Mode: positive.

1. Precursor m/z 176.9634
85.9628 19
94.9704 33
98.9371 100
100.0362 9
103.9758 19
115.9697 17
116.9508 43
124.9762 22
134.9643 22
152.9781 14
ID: Reads as inorganic or metal-containing ion. Observed at 4.0 min.

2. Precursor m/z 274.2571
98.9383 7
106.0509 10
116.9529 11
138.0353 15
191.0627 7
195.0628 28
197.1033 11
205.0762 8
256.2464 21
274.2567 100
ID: Mass differences fit H2O to 256.2464. Formula: undetermined. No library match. Observed at 4.3 min.

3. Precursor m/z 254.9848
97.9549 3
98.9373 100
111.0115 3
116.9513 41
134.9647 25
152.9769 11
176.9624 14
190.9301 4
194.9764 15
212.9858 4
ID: Reads as inorganic or metal-containing ion. Observed at 4.4 min.

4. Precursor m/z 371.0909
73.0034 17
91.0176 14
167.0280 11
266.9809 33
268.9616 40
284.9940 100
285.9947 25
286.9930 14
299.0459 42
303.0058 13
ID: Likely iron adduct ion: FeC14H23N2O6+. This scan alone may not settle the call. Observed at 5.7 min.

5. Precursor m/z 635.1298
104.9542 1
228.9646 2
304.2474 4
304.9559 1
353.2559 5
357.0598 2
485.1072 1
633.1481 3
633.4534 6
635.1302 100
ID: Reads as inorganic or metal-containing ion. This scan alone may not settle the call. Observed at 5.9 min.

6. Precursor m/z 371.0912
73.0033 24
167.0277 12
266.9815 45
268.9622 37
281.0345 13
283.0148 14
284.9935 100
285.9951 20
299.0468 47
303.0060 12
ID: Likely iron adduct ion: FeC14H23N2O6+. This scan alone may not settle the call. Observed at 6.2 min.

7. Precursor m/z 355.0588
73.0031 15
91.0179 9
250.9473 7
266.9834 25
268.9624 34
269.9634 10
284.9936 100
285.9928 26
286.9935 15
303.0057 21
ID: Tentative formulas, best first: C14H15N2O7S+ (74% of fragment height). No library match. Observed at 6.2 min.

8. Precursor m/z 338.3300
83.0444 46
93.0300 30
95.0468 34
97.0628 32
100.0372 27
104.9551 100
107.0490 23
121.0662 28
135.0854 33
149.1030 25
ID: Formula: undetermined. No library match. Observed at 6.7 min.

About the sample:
Acquired on: impact HD
Run type: blank
Title: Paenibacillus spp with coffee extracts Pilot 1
